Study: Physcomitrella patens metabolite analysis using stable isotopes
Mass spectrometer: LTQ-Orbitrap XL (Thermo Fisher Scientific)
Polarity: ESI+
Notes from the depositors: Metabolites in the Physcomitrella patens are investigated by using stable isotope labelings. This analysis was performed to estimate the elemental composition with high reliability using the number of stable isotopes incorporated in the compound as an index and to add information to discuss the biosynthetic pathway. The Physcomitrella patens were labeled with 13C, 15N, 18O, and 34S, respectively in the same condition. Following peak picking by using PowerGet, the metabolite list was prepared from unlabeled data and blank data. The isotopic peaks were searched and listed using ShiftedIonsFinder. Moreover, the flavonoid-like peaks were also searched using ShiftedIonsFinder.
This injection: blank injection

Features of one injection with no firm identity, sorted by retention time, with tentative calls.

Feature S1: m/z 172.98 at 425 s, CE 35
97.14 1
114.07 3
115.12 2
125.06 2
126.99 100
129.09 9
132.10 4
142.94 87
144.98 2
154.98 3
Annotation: Likely inorganic or metal-containing ion. This scan alone may not settle the call. (p = 0.78)

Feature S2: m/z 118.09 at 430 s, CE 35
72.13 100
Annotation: Ion formula probably C5H12NO2+.

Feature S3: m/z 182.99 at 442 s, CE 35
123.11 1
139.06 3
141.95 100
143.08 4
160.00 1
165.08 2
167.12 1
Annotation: Likely inorganic or metal-containing ion. This scan alone may not settle the call. (p = 0.78)

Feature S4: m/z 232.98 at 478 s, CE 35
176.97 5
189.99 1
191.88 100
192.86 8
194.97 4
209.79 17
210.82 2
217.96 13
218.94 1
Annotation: Likely inorganic or metal-containing ion. This scan alone may not settle the call. (p = 0.78)

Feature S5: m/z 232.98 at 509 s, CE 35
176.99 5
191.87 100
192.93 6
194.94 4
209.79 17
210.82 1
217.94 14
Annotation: Likely inorganic or metal-containing ion. (p = 0.80)

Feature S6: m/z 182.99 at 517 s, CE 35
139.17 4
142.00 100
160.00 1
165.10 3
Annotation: Likely inorganic or metal-containing ion. This scan alone may not settle the call. (p = 0.78)

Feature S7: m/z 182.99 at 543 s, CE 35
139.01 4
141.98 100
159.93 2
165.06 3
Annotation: Likely inorganic or metal-containing ion. (p = 0.65)

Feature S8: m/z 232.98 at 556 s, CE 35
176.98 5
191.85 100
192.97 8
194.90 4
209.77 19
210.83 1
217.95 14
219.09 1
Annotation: Likely inorganic or metal-containing ion. This scan alone may not settle the call. (p = 0.78)
